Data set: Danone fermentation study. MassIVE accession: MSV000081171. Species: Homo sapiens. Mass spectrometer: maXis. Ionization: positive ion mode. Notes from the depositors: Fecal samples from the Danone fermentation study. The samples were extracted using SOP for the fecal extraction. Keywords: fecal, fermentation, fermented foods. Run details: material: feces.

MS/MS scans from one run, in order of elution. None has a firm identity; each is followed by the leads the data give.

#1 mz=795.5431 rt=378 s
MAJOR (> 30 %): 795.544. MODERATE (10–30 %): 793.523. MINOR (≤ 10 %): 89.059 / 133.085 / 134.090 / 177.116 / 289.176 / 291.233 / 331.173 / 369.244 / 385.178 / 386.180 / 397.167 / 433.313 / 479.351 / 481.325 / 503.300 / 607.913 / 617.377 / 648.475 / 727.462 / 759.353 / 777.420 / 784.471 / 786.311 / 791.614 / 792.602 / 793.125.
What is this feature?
Ion formula probably C39H80NaO14+. Another ion of the same compound would help confirm this.

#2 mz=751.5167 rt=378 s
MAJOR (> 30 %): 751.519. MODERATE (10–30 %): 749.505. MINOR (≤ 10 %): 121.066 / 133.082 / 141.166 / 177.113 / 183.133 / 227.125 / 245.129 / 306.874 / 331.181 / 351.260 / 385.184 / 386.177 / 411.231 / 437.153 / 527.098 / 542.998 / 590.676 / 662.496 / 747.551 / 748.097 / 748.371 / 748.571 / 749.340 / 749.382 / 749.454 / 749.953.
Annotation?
Ion formula probably C37H76NaO13+. Another ion of the same compound would help confirm this.

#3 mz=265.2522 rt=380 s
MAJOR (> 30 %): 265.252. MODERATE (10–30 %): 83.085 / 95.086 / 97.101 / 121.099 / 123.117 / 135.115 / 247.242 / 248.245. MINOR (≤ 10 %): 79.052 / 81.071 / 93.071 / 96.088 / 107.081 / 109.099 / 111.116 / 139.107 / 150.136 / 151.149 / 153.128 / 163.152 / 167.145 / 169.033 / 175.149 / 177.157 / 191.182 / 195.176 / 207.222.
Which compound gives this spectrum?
The ion is C18H33O+. A better scan would help confirm this.

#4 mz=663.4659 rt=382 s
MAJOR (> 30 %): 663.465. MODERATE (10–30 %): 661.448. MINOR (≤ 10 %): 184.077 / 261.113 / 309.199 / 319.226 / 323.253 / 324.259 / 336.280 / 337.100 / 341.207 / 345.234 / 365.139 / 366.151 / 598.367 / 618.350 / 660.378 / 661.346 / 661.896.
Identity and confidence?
Ion formula probably C33H68NaO11+. Another ion of the same compound would help confirm this.

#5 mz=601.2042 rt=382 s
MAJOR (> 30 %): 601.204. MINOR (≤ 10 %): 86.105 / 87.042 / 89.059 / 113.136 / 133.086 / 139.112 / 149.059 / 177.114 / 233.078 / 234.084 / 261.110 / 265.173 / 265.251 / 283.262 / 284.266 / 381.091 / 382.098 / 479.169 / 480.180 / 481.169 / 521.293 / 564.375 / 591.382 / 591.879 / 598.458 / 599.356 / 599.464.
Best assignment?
Ion formula probably C32H34NaO10+. A better scan would help confirm this.

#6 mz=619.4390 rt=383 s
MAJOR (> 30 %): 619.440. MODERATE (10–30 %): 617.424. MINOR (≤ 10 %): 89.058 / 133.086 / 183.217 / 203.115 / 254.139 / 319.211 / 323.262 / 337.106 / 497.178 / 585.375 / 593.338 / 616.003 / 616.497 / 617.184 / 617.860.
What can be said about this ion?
Ion formula probably C31H64NaO10+. Another ion of the same compound would help confirm this.

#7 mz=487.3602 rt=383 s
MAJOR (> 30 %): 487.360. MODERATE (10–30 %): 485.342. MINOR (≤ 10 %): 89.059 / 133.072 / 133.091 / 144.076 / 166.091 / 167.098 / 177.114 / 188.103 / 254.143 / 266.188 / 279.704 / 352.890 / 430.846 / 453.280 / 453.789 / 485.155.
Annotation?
Ion formula probably C25H52NaO7+. Another ion of the same compound would help confirm this.

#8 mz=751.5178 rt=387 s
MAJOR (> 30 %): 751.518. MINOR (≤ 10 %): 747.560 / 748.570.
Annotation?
Ion formula probably C37H76NaO13+. Another ion of the same compound would help confirm this.

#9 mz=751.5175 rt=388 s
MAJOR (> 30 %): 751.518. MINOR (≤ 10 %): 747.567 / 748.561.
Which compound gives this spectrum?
Ion formula probably C37H76NaO13+. Another ion of the same compound would help confirm this.

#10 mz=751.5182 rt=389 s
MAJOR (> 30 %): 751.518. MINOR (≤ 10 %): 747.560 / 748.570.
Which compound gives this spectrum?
Ion formula probably C37H76NaO13+. Another ion of the same compound would help confirm this.

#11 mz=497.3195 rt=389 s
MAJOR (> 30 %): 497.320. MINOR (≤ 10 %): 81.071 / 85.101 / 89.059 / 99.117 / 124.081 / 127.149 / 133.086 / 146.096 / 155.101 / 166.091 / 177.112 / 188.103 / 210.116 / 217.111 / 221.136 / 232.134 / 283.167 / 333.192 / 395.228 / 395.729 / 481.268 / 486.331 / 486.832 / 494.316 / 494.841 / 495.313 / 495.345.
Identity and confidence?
Fragments with one fitting formula: 146.096 C10H12N+, 99.117 C7H15+, 89.059 C4H9O2+, 85.101 C6H13+. Possible markers: 89.059 (polyethylene glycol unit). No formula scored well. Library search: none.

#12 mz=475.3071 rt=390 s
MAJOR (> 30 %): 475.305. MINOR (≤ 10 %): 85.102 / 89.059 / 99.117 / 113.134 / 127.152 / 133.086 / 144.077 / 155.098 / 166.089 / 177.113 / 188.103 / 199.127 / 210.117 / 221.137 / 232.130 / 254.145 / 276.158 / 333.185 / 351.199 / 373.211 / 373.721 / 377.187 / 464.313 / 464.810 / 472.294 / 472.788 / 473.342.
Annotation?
Fragments with one fitting formula: 133.086 C6H13O3+, 99.117 C7H15+, 89.059 C4H9O2+, 85.102 C6H13+. Possible markers: 133.086 (polyethylene glycol unit), 89.059 (polyethylene glycol unit). No formula scored well. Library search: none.

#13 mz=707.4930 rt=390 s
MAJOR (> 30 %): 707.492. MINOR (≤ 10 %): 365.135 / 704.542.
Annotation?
Ion formula probably C35H72NaO12+. Another ion of the same compound would help confirm this.

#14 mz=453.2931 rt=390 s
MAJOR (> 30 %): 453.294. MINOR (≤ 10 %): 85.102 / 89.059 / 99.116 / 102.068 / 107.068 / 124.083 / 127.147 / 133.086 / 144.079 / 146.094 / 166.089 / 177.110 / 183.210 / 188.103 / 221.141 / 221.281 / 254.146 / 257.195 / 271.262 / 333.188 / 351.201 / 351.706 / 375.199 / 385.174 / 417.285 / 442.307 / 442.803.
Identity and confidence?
Fragments with one fitting formula: 133.086 C6H13O3+, 89.059 C4H9O2+, 85.102 C6H13+. Possible markers: 133.086 (polyethylene glycol unit), 89.059 (polyethylene glycol unit). No formula scored well. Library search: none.

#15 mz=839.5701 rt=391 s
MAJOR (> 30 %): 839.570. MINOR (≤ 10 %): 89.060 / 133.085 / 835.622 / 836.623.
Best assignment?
Ion formula probably C41H84NaO15+. Another ion of the same compound would help confirm this.

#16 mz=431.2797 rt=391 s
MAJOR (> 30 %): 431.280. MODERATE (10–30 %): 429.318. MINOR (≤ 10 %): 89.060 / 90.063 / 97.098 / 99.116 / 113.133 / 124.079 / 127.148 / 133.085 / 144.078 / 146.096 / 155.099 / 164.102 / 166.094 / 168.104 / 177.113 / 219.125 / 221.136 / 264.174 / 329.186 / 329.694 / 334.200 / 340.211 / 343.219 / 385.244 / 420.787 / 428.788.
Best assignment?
Fragments with one fitting formula: 146.096 C10H12N+, 99.116 C7H15+, 89.060 C4H9O2+. Possible markers: 89.060 (polyethylene glycol unit). No formula scored well. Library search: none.

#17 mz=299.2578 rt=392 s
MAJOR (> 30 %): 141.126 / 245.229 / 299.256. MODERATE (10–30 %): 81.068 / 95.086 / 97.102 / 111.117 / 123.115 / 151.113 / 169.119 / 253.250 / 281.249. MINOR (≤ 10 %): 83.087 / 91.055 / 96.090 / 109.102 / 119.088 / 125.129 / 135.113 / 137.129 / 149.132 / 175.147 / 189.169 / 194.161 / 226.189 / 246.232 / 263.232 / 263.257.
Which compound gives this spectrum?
The ion is C18H35O3+.

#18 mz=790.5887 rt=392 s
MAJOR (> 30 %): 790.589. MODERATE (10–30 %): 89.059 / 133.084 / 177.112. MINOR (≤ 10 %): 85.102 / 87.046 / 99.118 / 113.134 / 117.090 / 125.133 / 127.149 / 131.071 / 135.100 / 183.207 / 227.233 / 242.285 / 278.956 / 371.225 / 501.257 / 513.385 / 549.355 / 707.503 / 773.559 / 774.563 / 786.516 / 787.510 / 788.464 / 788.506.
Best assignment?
Ion formula probably C39H84NO14+. A better scan would help confirm this.

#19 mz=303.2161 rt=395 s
MAJOR (> 30 %): 89.023 [C3H5O3+] / 145.085 [C7H13O3+]. MODERATE (10–30 %): 201.147 [C11H21O3+]. MINOR (≤ 10 %): 90.027 / 146.089 / 219.159 / 303.215 [precursor].
Best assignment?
[M+H]+ of C16H30O5, probably dibutyl 2-butoxybutanedioate, CCCCOC(=O)CC(OCCCC)C(=O)OCCCC. (p = 0.72).
Chance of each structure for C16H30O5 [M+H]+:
- dibutyl 2-butoxybutanedioate, CCCCOC(=O)CC(OCCCC)C(=O)OCCCC 0.72
- bis(2-methylpropyl) 2-(2-methylpropoxy)butanedioate, CC(C)COC(=O)CC(OCC(C)C)C(=O)OCC(C)C 0.03
- other 0.25
